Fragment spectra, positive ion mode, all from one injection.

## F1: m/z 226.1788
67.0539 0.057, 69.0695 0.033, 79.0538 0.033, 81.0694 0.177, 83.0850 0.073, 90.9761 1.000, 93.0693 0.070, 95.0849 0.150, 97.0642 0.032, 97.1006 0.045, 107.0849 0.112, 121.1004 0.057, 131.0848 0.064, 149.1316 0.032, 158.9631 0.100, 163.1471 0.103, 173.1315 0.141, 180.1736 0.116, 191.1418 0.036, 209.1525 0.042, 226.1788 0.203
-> Ion formula probably C13H24NO2+. Retention 13.1 min.

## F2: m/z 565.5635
57.0698 0.061 <C4H9+>, 69.0696 0.042 <C5H9+>, 71.0852 0.057 <C5H11+>, 81.0694 0.050 <C6H9+>, 83.0850 0.045 <C6H11+>, 85.1007 0.032, 95.0850 0.064 <C7H11+>, 97.1007 0.036, 109.1005 0.046 <C8H13+>, 281.2934 0.289 <C18H37N2+>, 282.2775 0.965 <C18H36NO+>, 299.3040 0.257 <C18H39N2O+>, 309.3245 0.270 <C20H41N2+>, 310.3086 1.000 <C20H40NO+>, 327.3350 0.236 <C20H43N2O+>, 565.5632 0.209 <precursor>
-> [M+H]+ of C36H72N2O2; probably N-[2-(hexadecanoylamino)ethyl]octadecanamide, CCCCCCCCCCCCCCCCCC(=O)NCCNC(=O)CCCCCCCCCCCCCCC or a near isomer. Retention 12.9 min.
Ranked candidates for C36H72N2O2 [M+H]+: N-[2-(hexadecanoylamino)ethyl]octadecanamide, CCCCCCCCCCCCCCCCCC(=O)NCCNC(=O)CCCCCCCCCCCCCCC (72%); none of these (28%)

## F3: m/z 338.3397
55.0542 0.112 <C4H7+>, 57.0699 0.289 <C4H9+>, 67.0539 0.093 <C5H7+>, 69.0695 0.386 <C5H9+>, 71.0852 0.238 <C5H11+>, 81.0694 0.213 <C6H9+>, 83.0850 0.484 <C6H11+>, 85.1007 0.136 <C6H13+>, 95.0849 0.258 <C7H11+>, 97.0641 0.123 <C6H9O+>, 97.1006 0.413 <C7H13+>, 100.0751 0.140 <C5H10NO+>, 107.0849 0.100 <C8H11+>, 109.1005 0.190 <C8H13+>, 111.0798 0.111 <C7H11O+>, 111.1161 0.227 <C8H15+>, 114.0907 0.149 <C6H12NO+>, 121.1004 0.180 <C9H13+>, 123.1161 0.108 <C9H15+>, 125.0955 0.086 <C8H13O+>, 125.1316 0.096 <C9H17+>, 128.1062 0.101 <C7H14NO+>, 135.1159 0.183 <C10H15+>, 149.1317 0.129 <C11H17+>, 163.1469 0.107 <C12H19+>, 303.3029 0.245 <C22H39+>, 321.3133 0.344 <C22H41O+>, 338.3395 1.000 <precursor>
-> C22H44NO+; most likely C22H43NO as [M+H]+. No structure assigned. Class: Fatty Acyls. Retention 13.0 min.

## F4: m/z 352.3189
55.0542 0.057 <C4H7+>, 57.0698 0.128 <C4H9+>, 67.0539 0.357 <C5H7+>, 69.0695 0.184 <C5H9+>, 71.0851 0.098 <C5H11+>, 79.0536 0.050 <C6H7+>, 81.0694 0.632 <C6H9+>, 83.0850 0.211 <C6H11+>, 93.0694 0.084 <C7H9+>, 95.0849 0.663 <C7H11+>, 97.1007 0.141 <C7H13+>, 107.0849 0.085 <C8H11+>, 109.1006 0.418 <C8H13+>, 111.1161 0.046 <C8H15+>, 121.1004 0.110 <C9H13+>, 123.1161 0.274 <C9H15+>, 133.1004 0.057 <C10H13+>, 135.1160 0.095 <C10H15+>, 137.1317 0.163 <C10H17+>, 141.1266 0.071 <C9H17O+>, 149.1316 0.065 <C11H17+>, 151.1472 0.058 <C11H19+>, 161.1319 0.055 <C12H17+>, 299.2721 0.064 <C22H35+>, 307.2986 0.048 <C21H39O+>, 317.2819 0.155 <C22H37O+>, 335.2923 1.000 <C22H39O2+>, 352.3191 0.268 <precursor>
-> Tentatively the lipid FA 22:3 (C22H38O2, [M+NH4]+). Retention 13.1 min.

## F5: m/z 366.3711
55.0542 0.120 <C4H7+>, 57.0698 0.282 <C4H9+>, 67.0539 0.141 <C5H7+>, 69.0695 0.367 <C5H9+>, 71.0851 0.247 <C5H11+>, 81.0694 0.288 <C6H9+>, 83.0850 0.429 <C6H11+>, 85.1007 0.167 <C6H13+>, 93.0694 0.091 <C7H9+>, 95.0849 0.324 <C7H11+>, 97.0643 0.127 <C6H9O+>, 97.1007 0.444 <C7H13+>, 100.0751 0.126 <C5H10NO+>, 107.0849 0.115 <C8H11+>, 109.1006 0.223 <C8H13+>, 111.0798 0.105 <C7H11O+>, 111.1161 0.224 <C8H15+>, 114.0908 0.129 <C6H12NO+>, 121.1004 0.196 <C9H13+>, 123.1161 0.131 <C9H15+>, 125.0953 0.120 <C8H13O+>, 128.1060 0.094 <C7H14NO+>, 135.1159 0.188 <C10H15+>, 149.1317 0.162 <C11H17+>, 331.3340 0.222 <C24H43+>, 349.2739 0.144, 349.3440 0.368 <C24H45O+>, 366.3708 1.000 <precursor>
-> C24H48NO+; most likely C24H47NO as [M+H]+. No structure assigned. Class: Fatty Acyls. Retention 13.1 min.

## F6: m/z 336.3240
55.0543 0.232 <C4H7+>, 57.0698 0.289 <C4H9+>, 67.0539 0.435 <C5H7+>, 69.0695 0.652 <C5H9+>, 71.0851 0.225 <C5H11+>, 81.0694 0.870 <C6H9+>, 83.0850 0.625 <C6H11+>, 89.0591 0.401, 93.0694 0.150 <C7H9+>, 95.0849 0.854 <C7H11+>, 97.1006 0.579 <C7H13+>, 107.0848 0.189 <C8H11+>, 109.1005 0.634 <C8H13+>, 111.1162 0.223 <C8H15+>, 114.0907 0.200 <C6H12NO+>, 119.0849 0.151 <C9H11+>, 121.1003 0.302 <C9H13+>, 123.1160 0.358 <C9H15+>, 133.1003 0.193 <C10H13+>, 135.1160 0.280 <C10H15+>, 137.1317 0.173 <C10H17+>, 147.1157 0.192 <C11H15+>, 149.1316 0.191 <C11H17+>, 151.0955 0.450, 161.1317 0.168 <C12H17+>, 301.2872 0.431 <C22H37+>, 319.2977 1.000 <C22H39O+>, 336.3249 0.657 <precursor>
-> Tentatively the lipid FA 22:2 amide (C22H41NO, [M+H]+). Retention 13.2 min.

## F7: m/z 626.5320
57.0698 0.331 <C4H9+>, 67.0540 0.164 <C5H7+>, 69.0695 0.140 <C5H9+>, 71.0851 0.225 <C5H11+>, 81.0694 0.271 <C6H9+>, 83.0850 0.154 <C6H11+>, 85.1006 0.118 <C6H13+>, 93.0693 0.089 <C7H9+>, 95.0849 0.321 <C7H11+>, 97.1006 0.113 <C7H13+>, 109.1006 0.241 <C8H13+>, 121.1005 0.108 <C9H13+>, 123.1160 0.127 <C9H15+>, 127.1109 0.172 <C8H15O+>, 135.1160 0.099 <C10H15+>, 279.2302 0.242 <C18H31O2+>, 313.2717 0.791 <C19H37O3+>, 327.2507 0.131 <C19H35O4+>, 339.2871 0.314 <C21H39O3+>, 353.2663 0.300 <C21H37O4+>, 401.1281 0.096, 402.1316 0.143, 457.1908 0.086, 458.1944 0.172, 513.2507 0.105, 514.2569 0.454, 570.3177 0.221, 591.4944 1.000 <C37H67O5+>
-> C37H72NO6+; most likely C37H68O6 as [M+NH4]+. No structure assigned. Class: Glycerolipids. Retention 13.1 min.

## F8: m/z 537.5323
281.2935 0.308 <C18H37N2+>, 282.2775 1.000 <C18H36NO+>, 299.3039 0.296 <C18H39N2O+>, 537.5316 0.129 <precursor>
-> [M+H]+ of C34H68N2O2; probably N-[2-(hexadecanoylamino)ethyl]hexadecanamide, CCCCCCCCCCCCCCCC(=O)NCCNC(=O)CCCCCCCCCCCCCCC or a near isomer. Class: Fatty Acyls. Retention 13.0 min.
Ranked candidates for C34H68N2O2 [M+H]+: N-[2-(hexadecanoylamino)ethyl]hexadecanamide, CCCCCCCCCCCCCCCC(=O)NCCNC(=O)CCCCCCCCCCCCCCC (73%); 2-hexyl-N-[2-(2-hexyldecanoylamino)ethyl]decanamide, CCCCCCCCC(CCCCCC)C(=O)NCCNC(=O)C(CCCCCC)CCCCCCCC (4%); none of these (23%)

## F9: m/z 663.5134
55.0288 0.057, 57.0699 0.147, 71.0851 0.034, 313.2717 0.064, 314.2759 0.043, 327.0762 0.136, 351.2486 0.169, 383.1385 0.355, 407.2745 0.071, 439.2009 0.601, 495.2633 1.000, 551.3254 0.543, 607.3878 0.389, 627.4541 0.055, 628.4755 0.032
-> Low-mass fragments fit 57.0699 C4H9+, 55.0288 C2H3N2+. Retention 13.1 min.

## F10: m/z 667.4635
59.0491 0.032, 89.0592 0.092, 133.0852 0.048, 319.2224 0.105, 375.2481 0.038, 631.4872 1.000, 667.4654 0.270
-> Neutral losses: HCl to 631.4872. Low-mass fragments fit 89.0592 C4H9O2+. Retention 13.0 min.

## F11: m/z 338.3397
55.0542 0.115 <C4H7+>, 57.0698 0.338 <C4H9+>, 67.0538 0.099 <C5H7+>, 69.0695 0.429 <C5H9+>, 71.0852 0.274 <C5H11+>, 81.0694 0.231 <C6H9+>, 83.0850 0.484 <C6H11+>, 85.1006 0.158 <C6H13+>, 93.0692 0.092 <C7H9+>, 95.0849 0.269 <C7H11+>, 97.0643 0.098 <C6H9O+>, 97.1006 0.495 <C7H13+>, 100.0751 0.144 <C5H10NO+>, 107.0848 0.085 <C8H11+>, 109.1006 0.202 <C8H13+>, 111.0799 0.111 <C7H11O+>, 111.1161 0.244 <C8H15+>, 114.0906 0.187 <C6H12NO+>, 121.1003 0.196 <C9H13+>, 123.1160 0.094 <C9H15+>, 125.0950 0.107 <C8H13O+>, 128.1061 0.107 <C7H14NO+>, 135.1160 0.233 <C10H15+>, 149.1316 0.154 <C11H17+>, 163.1471 0.113 <C12H19+>, 303.3028 0.288 <C22H39+>, 321.3129 0.402 <C22H41O+>, 338.3394 1.000 <precursor>
-> C22H44NO+; most likely C22H43NO as [M+H]+. No structure assigned. Class: Fatty Acyls. Retention 12.9 min.

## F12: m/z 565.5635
81.0694 0.032, 95.0849 0.037, 281.2935 0.309 <C18H37N2+>, 282.2775 1.000 <C18H36NO+>, 299.3040 0.299 <C18H39N2O+>, 309.3246 0.302 <C20H41N2+>, 310.3086 0.974 <C20H40NO+>, 327.3351 0.265 <C20H43N2O+>, 565.5597 0.238 <precursor>
-> [M+H]+ of C36H72N2O2; probably N-[2-(hexadecanoylamino)ethyl]octadecanamide, CCCCCCCCCCCCCCCCCC(=O)NCCNC(=O)CCCCCCCCCCCCCCC or a near isomer. Class: Fatty Acyls. Retention 13.2 min.
Ranked candidates for C36H72N2O2 [M+H]+: N-[2-(hexadecanoylamino)ethyl]octadecanamide, CCCCCCCCCCCCCCCCCC(=O)NCCNC(=O)CCCCCCCCCCCCCCC (73%); none of these (27%)

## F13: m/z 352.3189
55.0542 0.061 <C4H7+>, 57.0699 0.159 <C4H9+>, 67.0539 0.392 <C5H7+>, 69.0695 0.204 <C5H9+>, 71.0852 0.099 <C5H11+>, 79.0538 0.059 <C6H7+>, 81.0694 0.715 <C6H9+>, 83.0850 0.217 <C6H11+>, 93.0694 0.078 <C7H9+>, 95.0849 0.709 <C7H11+>, 97.1006 0.173 <C7H13+>, 107.0849 0.105 <C8H11+>, 109.1006 0.500 <C8H13+>, 111.1164 0.057 <C8H15+>, 121.1004 0.151 <C9H13+>, 123.1160 0.282 <C9H15+>, 127.1110 0.057 <C8H15O+>, 133.1003 0.054 <C10H13+>, 135.1161 0.100 <C10H15+>, 137.1317 0.140 <C10H17+>, 141.1265 0.089 <C9H17O+>, 149.1315 0.064 <C11H17+>, 151.1472 0.070 <C11H19+>, 161.1318 0.060 <C12H17+>, 195.1738 0.059 <C13H23O+>, 317.2818 0.189 <C22H37O+>, 335.2923 1.000 <C22H39O2+>, 352.3189 0.279 <precursor>
-> Tentatively the lipid FA 22:3 (C22H38O2, [M+NH4]+). Retention 13.0 min.

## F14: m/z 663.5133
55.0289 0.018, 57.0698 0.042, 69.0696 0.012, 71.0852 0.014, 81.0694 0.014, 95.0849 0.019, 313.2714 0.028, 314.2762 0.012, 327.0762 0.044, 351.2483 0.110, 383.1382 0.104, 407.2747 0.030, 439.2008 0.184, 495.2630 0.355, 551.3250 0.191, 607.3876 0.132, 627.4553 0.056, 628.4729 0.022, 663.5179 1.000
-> Low-mass fragments fit 95.0849 C7H11+, 57.0698 C4H9+. Retention 13.0 min.

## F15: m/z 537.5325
281.2935 0.270 <C18H37N2+>, 282.2776 1.000 <C18H36NO+>, 299.3040 0.253 <C18H39N2O+>, 537.5316 0.107 <precursor>
-> [M+H]+ of C34H68N2O2; probably N-[2-(hexadecanoylamino)ethyl]hexadecanamide, CCCCCCCCCCCCCCCC(=O)NCCNC(=O)CCCCCCCCCCCCCCC or a near isomer. Class: Fatty Acyls. Retention 12.9 min.
Ranked candidates for C34H68N2O2 [M+H]+: N-[2-(hexadecanoylamino)ethyl]hexadecanamide, CCCCCCCCCCCCCCCC(=O)NCCNC(=O)CCCCCCCCCCCCCCC (73%); 2-hexyl-N-[2-(2-hexyldecanoylamino)ethyl]decanamide, CCCCCCCCC(CCCCCC)C(=O)NCCNC(=O)C(CCCCCC)CCCCCCCC (4%); none of these (23%)

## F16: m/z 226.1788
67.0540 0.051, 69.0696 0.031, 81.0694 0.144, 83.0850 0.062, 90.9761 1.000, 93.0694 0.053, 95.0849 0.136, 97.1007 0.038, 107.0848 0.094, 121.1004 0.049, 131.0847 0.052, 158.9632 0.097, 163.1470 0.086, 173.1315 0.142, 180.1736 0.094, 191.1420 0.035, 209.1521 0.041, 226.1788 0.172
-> Ion formula probably C13H24NO2+. Retention 13.0 min.

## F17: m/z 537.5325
281.2935 0.310 <C18H37N2+>, 282.2776 1.000 <C18H36NO+>, 299.3040 0.280 <C18H39N2O+>, 537.5316 0.122 <precursor>
-> [M+H]+ of C34H68N2O2; probably N-[2-(hexadecanoylamino)ethyl]hexadecanamide, CCCCCCCCCCCCCCCC(=O)NCCNC(=O)CCCCCCCCCCCCCCC or a near isomer. Class: Fatty Acyls. Retention 13.1 min.
Ranked candidates for C34H68N2O2 [M+H]+: N-[2-(hexadecanoylamino)ethyl]hexadecanamide, CCCCCCCCCCCCCCCC(=O)NCCNC(=O)CCCCCCCCCCCCCCC (73%); 2-hexyl-N-[2-(2-hexyldecanoylamino)ethyl]decanamide, CCCCCCCCC(CCCCCC)C(=O)NCCNC(=O)C(CCCCCC)CCCCCCCC (4%); none of these (23%)

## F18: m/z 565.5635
57.0698 0.054 <C4H9+>, 67.0539 0.035, 69.0695 0.035, 71.0851 0.052 <C5H11+>, 81.0694 0.055 <C6H9+>, 83.0850 0.041 <C6H11+>, 85.1005 0.039, 95.0850 0.080 <C7H11+>, 97.1005 0.035, 109.1006 0.067 <C8H13+>, 173.1165 0.034, 281.2934 0.291 <C18H37N2+>, 282.2775 1.000 <C18H36NO+>, 299.3039 0.274 <C18H39N2O+>, 309.3245 0.297 <C20H41N2+>, 310.3085 0.957 <C20H40NO+>, 327.3349 0.259 <C20H43N2O+>, 565.5620 0.226 <precursor>
-> [M+H]+ of C36H72N2O2; probably N-[2-(hexadecanoylamino)ethyl]octadecanamide, CCCCCCCCCCCCCCCCCC(=O)NCCNC(=O)CCCCCCCCCCCCCCC or a near isomer. Retention 13.0 min.
Ranked candidates for C36H72N2O2 [M+H]+: N-[2-(hexadecanoylamino)ethyl]octadecanamide, CCCCCCCCCCCCCCCCCC(=O)NCCNC(=O)CCCCCCCCCCCCCCC (72%); none of these (28%)

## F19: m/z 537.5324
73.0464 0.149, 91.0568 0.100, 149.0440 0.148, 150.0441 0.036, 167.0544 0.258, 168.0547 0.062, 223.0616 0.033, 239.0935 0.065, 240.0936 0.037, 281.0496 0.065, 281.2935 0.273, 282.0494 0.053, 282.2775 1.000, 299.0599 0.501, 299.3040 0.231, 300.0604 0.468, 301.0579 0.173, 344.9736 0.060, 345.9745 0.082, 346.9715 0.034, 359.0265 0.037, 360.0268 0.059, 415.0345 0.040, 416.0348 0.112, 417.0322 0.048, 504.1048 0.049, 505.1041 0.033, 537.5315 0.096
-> Ion formula probably C34H69N2O2+. A better scan would help confirm this. Much of the strong signal is not assigned to this ion. Retention 13.2 min.

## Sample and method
Listed for the study as a whole: environmental samples, Synechococcus
Acquired on: Q Exactive Plus
Preparation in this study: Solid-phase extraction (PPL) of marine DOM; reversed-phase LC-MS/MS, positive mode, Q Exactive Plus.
Sample: material: algal extract; method: positive mode MS2, Q Exactive Plus
Study: DOM Inter-Laboratory-LCMS-2021-Lab030
Accession: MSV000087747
